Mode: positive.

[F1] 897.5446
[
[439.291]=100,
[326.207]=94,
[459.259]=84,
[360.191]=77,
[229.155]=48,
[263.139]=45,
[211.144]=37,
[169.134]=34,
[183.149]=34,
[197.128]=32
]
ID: Small ions: 169.134 C9H17N2O+. Retention 244 s.

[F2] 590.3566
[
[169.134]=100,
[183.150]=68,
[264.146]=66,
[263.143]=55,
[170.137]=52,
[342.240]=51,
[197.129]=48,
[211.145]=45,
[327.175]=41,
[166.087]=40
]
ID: Small ions: 169.134 C9H17N2O+. Retention 243 s.

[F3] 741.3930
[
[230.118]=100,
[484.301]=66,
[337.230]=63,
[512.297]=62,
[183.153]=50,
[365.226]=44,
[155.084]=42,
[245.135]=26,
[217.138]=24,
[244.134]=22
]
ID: Likely formula C36H52N8O9 ([M+H]+, ion C36H53N8O9+). Retention 244 s.
Ranked candidates for C36H52N8O9 [M+H]+: CCC(C)C(NC(=O)C1CCCN1C(=O)CNC(=O)C1CCCN1C(=O)C(N)Cc1ccccc1)C(=O)N1CCCC1C(=O)NC(CC(N)=O)C(=O)O 47% | something else 53%
Fragment ions: m/z 337.230 C11H29N8O4+ | m/z 245.135 C8H17N6O3+ | m/z 244.134 C15H18NO2+ | m/z 230.118 C14H16NO2+

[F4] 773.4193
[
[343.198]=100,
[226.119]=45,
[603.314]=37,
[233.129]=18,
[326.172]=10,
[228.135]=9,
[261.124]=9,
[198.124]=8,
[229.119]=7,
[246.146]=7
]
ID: Likely formula C35H58N8O10 ([M+Na]+, ion C35H58N8NaO10+). This ion alone may not settle the call. Retention 235 s.
Fragment ions: m/z 261.124 C14H17N2O3+ | m/z 228.135 C10H18N3O3+ | m/z 226.119 C10H16N3O3+ | m/z 198.124 C9H16N3O2+

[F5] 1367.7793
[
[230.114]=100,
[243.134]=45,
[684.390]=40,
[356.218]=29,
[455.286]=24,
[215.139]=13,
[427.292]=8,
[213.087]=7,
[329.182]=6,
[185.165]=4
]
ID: Likely formula C31H53N7O10 ([2M+H]+, ion C62H107N14O20+). This ion alone may not settle the call. Retention 234 s.
Fragment ions: m/z 356.218 C17H30N3O5+ | m/z 243.134 C11H19N2O4+ | m/z 230.114 C9H16N3O4+ | m/z 215.139 C10H19N2O3+ | m/z 213.087 C9H13N2O4+

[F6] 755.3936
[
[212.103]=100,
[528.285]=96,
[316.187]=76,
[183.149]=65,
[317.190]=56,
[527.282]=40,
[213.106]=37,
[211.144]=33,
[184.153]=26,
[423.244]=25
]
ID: Likely formula C33H54N8O12 ([M+H]+, ion C33H55N8O12+). Retention 230 s.
Fragment ions: m/z 212.103 C9H14N3O3+ | m/z 211.144 C11H19N2O2+ | m/z 183.149 C10H19N2O+

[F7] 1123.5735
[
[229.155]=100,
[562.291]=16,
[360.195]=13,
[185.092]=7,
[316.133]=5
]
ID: Ion formula probably C48H87N10O16S2+. Retention 231 s.
Fragment ions: m/z 229.155 C11H21N2O3+

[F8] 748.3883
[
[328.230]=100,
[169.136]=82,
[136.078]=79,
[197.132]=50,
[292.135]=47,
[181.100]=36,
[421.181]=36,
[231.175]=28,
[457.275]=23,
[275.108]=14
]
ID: Tentatively CC(C)CC(NC(=O)C(NC(=O)C1CCCN1C(=O)C(CCC(=O)O)NC(=O)C(CCC(N)=O)NC(=O)C(N)Cc1ccc(O)cc1)C(C)C)C(=O)O or a related isomer (C35H53N7O11, [M+H]+). This scan alone may not settle the call. Retention 241 s.
Ranked candidates for C35H53N7O11 [M+H]+: CC(C)CC(NC(=O)C(NC(=O)C1CCCN1C(=O)C(CCC(=O)O)NC(=O)C(CCC(N)=O)NC(=O)C(N)Cc1ccc(O)cc1)C(C)C)C(=O)O 30% | something else 70%
Fragment ions: m/z 421.181 C17H29N2O10+ | m/z 328.230 C10H30N7O5+ | m/z 292.135 C8H18N7O5+ | m/z 231.175 C16H23O+ | m/z 197.132 C15H17+ | m/z 181.100 C14H13+

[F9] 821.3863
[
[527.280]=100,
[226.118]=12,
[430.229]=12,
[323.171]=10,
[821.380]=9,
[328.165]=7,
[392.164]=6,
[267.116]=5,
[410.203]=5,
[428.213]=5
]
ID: Likely formula C37H56N8O11S ([M+H]+, ion C37H57N8O11S+). This scan alone may not settle the call. Retention 245 s.
Ranked candidates for C37H56N8O11S [M+H]+: CC(C)C(NC(=O)C(CO)NC(=O)C(CCC(N)=O)NC(=O)C1CCCN1C(=O)C1CCCN1C(=O)C(Cc1ccccc1)NC(=O)C(N)CCS(C)=O)C(=O)O (in silico) 10% | something else 90%
Fragment ions: m/z 821.380 C37H57N8O11S+ (precursor) | m/z 226.118 C10H16N3O3+

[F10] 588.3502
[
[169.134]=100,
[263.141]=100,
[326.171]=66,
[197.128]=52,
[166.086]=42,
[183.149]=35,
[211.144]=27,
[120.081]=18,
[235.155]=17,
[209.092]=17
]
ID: Ion formula probably C29H46N7O6+. Retention 242 s.
Fragment ions: m/z 326.171 C15H24N3O5+ | m/z 263.141 C17H17N3+• | m/z 235.155 C12H19N4O+ | m/z 211.144 C11H19N2O2+ | m/z 209.092 C10H13N2O3+ | m/z 197.128 C10H17N2O2+ | m/z 183.149 C10H19N2O+ | m/z 169.134 C9H17N2O+ | m/z 166.086 C9H12NO2+ | m/z 120.081 C8H10N+

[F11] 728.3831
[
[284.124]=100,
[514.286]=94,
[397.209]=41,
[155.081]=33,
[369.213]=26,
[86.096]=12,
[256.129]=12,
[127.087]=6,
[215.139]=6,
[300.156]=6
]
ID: Ion formula probably C32H54N7O12+. This ion alone may not settle the call. Retention 244 s.
Fragment ions: m/z 256.129 C11H18N3O4+ | m/z 215.139 C10H19N2O3+ | m/z 155.081 C7H11N2O2+ | m/z 127.087 C6H11N2O+ | m/z 86.096 C5H12N+

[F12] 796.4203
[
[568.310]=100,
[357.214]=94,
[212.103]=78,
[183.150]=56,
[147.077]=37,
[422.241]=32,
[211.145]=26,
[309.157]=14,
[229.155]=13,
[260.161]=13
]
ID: Ion formula probably C35H58N9O12+. This ion alone may not settle the call. Retention 230 s.
Fragment ions: m/z 229.155 C11H21N2O3+ | m/z 212.103 C9H14N3O3+ | m/z 211.145 C11H19N2O2+ | m/z 183.150 C10H19N2O+ | m/z 147.077 C5H11N2O3+

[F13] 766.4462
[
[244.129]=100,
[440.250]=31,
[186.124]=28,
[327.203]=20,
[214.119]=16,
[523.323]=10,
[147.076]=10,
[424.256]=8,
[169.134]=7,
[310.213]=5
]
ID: Likely formula C35H59N9O10 ([M+H]+, ion C35H60N9O10+). Retention 242 s.
Fragment ions: m/z 310.213 C16H28N3O3+ | m/z 244.129 C10H18N3O4+ | m/z 214.119 C9H16N3O3+ | m/z 186.124 C8H16N3O2+ | m/z 169.134 C9H17N2O+ | m/z 147.076 C5H11N2O3+

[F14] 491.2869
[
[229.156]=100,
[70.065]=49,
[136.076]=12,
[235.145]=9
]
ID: Ion formula probably C25H39N4O6+. Retention 232 s.
Fragment ions: m/z 229.156 C11H21N2O3+ | m/z 136.076 C8H10NO+ | m/z 70.065 C4H8N+

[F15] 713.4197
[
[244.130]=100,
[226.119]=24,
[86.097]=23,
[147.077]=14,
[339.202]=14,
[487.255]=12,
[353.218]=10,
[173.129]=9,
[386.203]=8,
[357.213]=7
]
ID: Ion formula probably C32H57N8O10+. Retention 240 s.
Fragment ions: m/z 487.255 C24H39O10+ | m/z 226.119 C10H16N3O3+ | m/z 173.129 C8H17N2O2+ | m/z 147.077 C5H11N2O3+ | m/z 86.097 C5H12N+

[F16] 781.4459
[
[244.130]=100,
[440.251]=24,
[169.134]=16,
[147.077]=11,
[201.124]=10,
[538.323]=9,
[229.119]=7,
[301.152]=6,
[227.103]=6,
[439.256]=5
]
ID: Small ions: 169.134 C9H17N2O+, 147.077 C5H11N2O3+. Retention 240 s.

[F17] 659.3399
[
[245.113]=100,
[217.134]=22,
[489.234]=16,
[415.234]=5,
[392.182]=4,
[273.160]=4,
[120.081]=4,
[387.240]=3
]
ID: [M+H]+ of C32H46N6O9; probably CC(NC(=O)C(N)C(C)C)C(=O)N1CCCC1C(=O)NC(Cc1ccccc1)C(=O)N1CCCC1C(=O)NC(CCC(=O)O)C(=O)O or a near isomer. Retention 245 s.
Ranked candidates for C32H46N6O9 [M+H]+: CC(NC(=O)C(N)C(C)C)C(=O)N1CCCC1C(=O)NC(Cc1ccccc1)C(=O)N1CCCC1C(=O)NC(CCC(=O)O)C(=O)O 79% | something else 21%
Fragment ions: m/z 489.234 C24H33N4O7+ (C8H14N2O2 lost) | m/z 392.182 C19H26N3O6+ | m/z 245.113 C10H17N2O5+ | m/z 217.134 C13H17N2O+

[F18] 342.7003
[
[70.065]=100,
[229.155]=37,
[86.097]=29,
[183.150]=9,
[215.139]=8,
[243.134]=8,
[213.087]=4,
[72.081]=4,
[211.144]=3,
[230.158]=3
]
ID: Small ions: 86.097 C5H12N+, 70.065 C4H8N+. Retention 232 s.

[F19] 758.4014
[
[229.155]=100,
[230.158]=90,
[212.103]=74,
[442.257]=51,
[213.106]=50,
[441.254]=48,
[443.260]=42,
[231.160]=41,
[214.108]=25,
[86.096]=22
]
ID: Small ions: 86.096 C5H12N+. Retention 240 s.

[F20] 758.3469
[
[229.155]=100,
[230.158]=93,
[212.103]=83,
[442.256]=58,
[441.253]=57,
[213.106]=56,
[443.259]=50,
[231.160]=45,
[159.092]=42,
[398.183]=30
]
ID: Likely formula C34H47N9O11 ([M+H]+, ion C34H48N9O11+). Likely class: Polypeptides. Retention 240 s.
Ranked candidates for C34H47N9O11 [M+H]+: CC(C)C(NC(=O)C(CCC(N)=O)NC(=O)C(CC(=O)O)NC(=O)C(Cc1c[nH]c2ccccc12)NC(=O)C1CCCN1C(=O)C(N)CC(N)=O)C(=O)O (in silico) 10% | something else 90%
Fragment ions: m/z 441.253 C29H33N2O2+ | m/z 229.155 C11H21N2O3+ | m/z 212.103 C9H14N3O3+ | m/z 159.092 C10H11N2+

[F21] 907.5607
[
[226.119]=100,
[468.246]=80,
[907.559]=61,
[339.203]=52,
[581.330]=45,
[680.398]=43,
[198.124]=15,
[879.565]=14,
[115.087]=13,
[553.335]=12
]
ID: Likely formula C43H74N10O11 ([M+H]+, ion C43H75N10O11+). Retention 245 s.
Fragment ions: m/z 907.559 C43H75N10O11+ (precursor) | m/z 879.565 C42H75N10O10+ (CO lost) | m/z 226.119 C10H16N3O3+ | m/z 198.124 C9H16N3O2+ | m/z 115.087 C5H11N2O+

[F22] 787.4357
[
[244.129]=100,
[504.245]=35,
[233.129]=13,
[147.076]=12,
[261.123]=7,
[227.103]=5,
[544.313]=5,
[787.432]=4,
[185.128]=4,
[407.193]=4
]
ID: Likely formula C38H58N8O10 ([M+H]+, ion C38H59N8O10+). Retention 234 s.
Fragment ions: m/z 787.432 C38H59N8O10+ (precursor) | m/z 504.245 C24H34N5O7+ | m/z 261.123 C14H17N2O3+ | m/z 244.129 C10H18N3O4+ | m/z 233.129 C13H17N2O2+ | m/z 227.103 C10H15N2O4+ | m/z 185.128 C9H17N2O2+ | m/z 147.076 C5H11N2O3+

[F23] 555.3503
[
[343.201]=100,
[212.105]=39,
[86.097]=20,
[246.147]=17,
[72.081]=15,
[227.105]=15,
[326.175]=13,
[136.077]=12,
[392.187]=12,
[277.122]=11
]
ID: Small ions: 86.097 C5H12N+, 72.081 C4H10N+. Retention 241 s.

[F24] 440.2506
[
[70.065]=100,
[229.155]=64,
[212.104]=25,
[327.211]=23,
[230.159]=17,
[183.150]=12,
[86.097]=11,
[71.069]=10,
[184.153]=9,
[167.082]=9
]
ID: Likely formula C20H33N5O6 ([M+H]+, ion C20H34N5O6+). This scan alone may not settle the call. Retention 245 s.
Fragment ions: m/z 229.155 C11H21N2O3+ | m/z 212.104 C9H14N3O3+ | m/z 183.150 C10H19N2O+ | m/z 167.082 C8H11N2O2+ | m/z 86.097 C5H12N+ | m/z 70.065 C4H8N+

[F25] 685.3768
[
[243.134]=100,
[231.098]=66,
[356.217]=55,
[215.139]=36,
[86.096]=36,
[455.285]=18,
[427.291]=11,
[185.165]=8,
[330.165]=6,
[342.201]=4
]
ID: Likely formula C31H52N6O11 ([M+H]+, ion C31H53N6O11+). Likely class: Carboxylic acids and derivatives. Retention 245 s.
Fragment ions: m/z 356.217 C17H30N3O5+ | m/z 330.165 C14H24N3O6+ | m/z 243.134 C11H19N2O4+ | m/z 231.098 C9H15N2O5+ | m/z 215.139 C10H19N2O3+ | m/z 185.165 C10H21N2O+ | m/z 86.096 C5H12N+

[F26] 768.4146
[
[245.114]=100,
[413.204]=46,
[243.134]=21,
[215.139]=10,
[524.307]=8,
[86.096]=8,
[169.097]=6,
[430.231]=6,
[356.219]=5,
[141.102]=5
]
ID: Ion formula probably C35H58N7O12+. Retention 236 s.
Fragment ions: m/z 413.204 C18H29N4O7+ | m/z 215.139 C10H19N2O3+ | m/z 169.097 C8H13N2O2+ | m/z 141.102 C7H13N2O+ | m/z 86.096 C5H12N+

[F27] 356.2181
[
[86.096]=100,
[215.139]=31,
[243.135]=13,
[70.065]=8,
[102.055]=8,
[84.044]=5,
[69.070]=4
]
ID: Ion formula probably C17H30N3O5+. This ion alone may not settle the call. Retention 234 s.
Fragment ions: m/z 243.135 C11H19N2O4+ (C6H11NO lost) | m/z 215.139 C10H19N2O3+ (C7H11NO2 lost) | m/z 102.055 C4H8NO2+ | m/z 86.096 C5H12N+ | m/z 84.044 C4H6NO+ | m/z 70.065 C4H8N+

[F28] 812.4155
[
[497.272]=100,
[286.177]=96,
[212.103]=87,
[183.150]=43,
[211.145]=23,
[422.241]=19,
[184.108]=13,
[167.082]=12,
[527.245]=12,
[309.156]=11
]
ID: Likely formula C35H57N9O13 ([M+H]+, ion C35H58N9O13+). Retention 234 s.
Fragment ions: m/z 212.103 C9H14N3O3+ | m/z 211.145 C11H19N2O2+ | m/z 184.108 C8H14N3O2+ | m/z 183.150 C10H19N2O+ | m/z 167.082 C8H11N2O2+

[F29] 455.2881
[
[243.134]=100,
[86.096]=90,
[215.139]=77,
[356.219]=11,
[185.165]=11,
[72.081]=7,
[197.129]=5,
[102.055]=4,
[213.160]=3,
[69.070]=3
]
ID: Likely formula C22H38N4O6 ([M+H]+, ion C22H39N4O6+). Retention 233 s.
Ranked candidates for C22H38N4O6 [M+H]+: CCC(C)C1NC(=O)C(CCC(=O)O)NC(=O)C(C(C)CC)NC(=O)C(C(C)C)NC1=O (in silico) 5% | CCC(C)C1NC(=O)C(CCC(=O)O)NC(=O)C(C(C)C)NC(=O)C(C(C)CC)NC1=O (in silico) 3% | CCC(C)C1NC(=O)C(CCC(=O)O)NC(=O)C(CC(C)C)NC(=O)C(C(C)C)NC1=O (in silico) 3% | something else 89%
Fragment ions: m/z 356.219 C17H30N3O5+ (C5H9NO lost) | m/z 243.134 C11H19N2O4+ | m/z 215.139 C10H19N2O3+ | m/z 197.129 C10H17N2O2+ | m/z 185.165 C10H21N2O+ | m/z 102.055 C4H8NO2+ | m/z 86.096 C5H12N+ | m/z 72.081 C4H10N+

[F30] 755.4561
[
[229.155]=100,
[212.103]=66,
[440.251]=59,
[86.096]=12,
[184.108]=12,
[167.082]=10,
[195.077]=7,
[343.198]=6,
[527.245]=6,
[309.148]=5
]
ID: Small ions: 167.082 C8H11N2O2+, 86.096 C5H12N+. Retention 242 s.

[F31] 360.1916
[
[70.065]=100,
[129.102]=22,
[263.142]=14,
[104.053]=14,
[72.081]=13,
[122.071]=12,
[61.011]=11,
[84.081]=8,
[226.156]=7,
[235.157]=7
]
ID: Small ions: 129.102 C6H13N2O+, 122.071 C6H8N3+, 84.081 C5H10N+, 72.081 C4H10N+, 70.065 C4H8N+. Retention 243 s.

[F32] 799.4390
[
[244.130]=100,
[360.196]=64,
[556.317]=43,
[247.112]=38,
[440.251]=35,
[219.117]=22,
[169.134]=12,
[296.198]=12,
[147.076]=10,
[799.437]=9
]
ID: Small ions: 169.134 C9H17N2O+, 147.076 C5H11N2O3+. Retention 235 s.

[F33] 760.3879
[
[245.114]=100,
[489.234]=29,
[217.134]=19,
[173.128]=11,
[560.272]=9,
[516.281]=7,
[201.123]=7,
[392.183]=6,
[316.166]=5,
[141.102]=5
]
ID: Likely formula C36H53N7O11 ([M+H]+, ion C36H54N7O11+). Likely class: Polypeptides. This scan alone may not settle the call. Retention 240 s.
Fragment ions: m/z 560.272 C27H38N5O8+ | m/z 316.166 C17H22N3O3+ | m/z 245.114 C10H17N2O5+ | m/z 217.134 C13H17N2O+ | m/z 201.123 C9H17N2O3+ | m/z 173.128 C8H17N2O2+ | m/z 141.102 C7H13N2O+

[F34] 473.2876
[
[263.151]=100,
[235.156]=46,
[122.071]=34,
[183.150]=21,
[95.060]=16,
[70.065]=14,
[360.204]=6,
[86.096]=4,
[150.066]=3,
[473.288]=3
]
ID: Small ions: 122.071 C6H8N3+, 95.060 C5H7N2+, 70.065 C4H8N+. Candidate ion formulas, none certain: C24H37N6O4+ 0.13. Retention 241 s.

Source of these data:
Organism or sample type: Escherichia coli
Instrument: Orbitrap ID-X
Study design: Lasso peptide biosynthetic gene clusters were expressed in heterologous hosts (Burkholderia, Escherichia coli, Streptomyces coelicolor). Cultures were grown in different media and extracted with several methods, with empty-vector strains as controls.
Run details: method: Orbitrap ID-X LC-MS/MS; extract: XAD resin; medium: LB
Dataset: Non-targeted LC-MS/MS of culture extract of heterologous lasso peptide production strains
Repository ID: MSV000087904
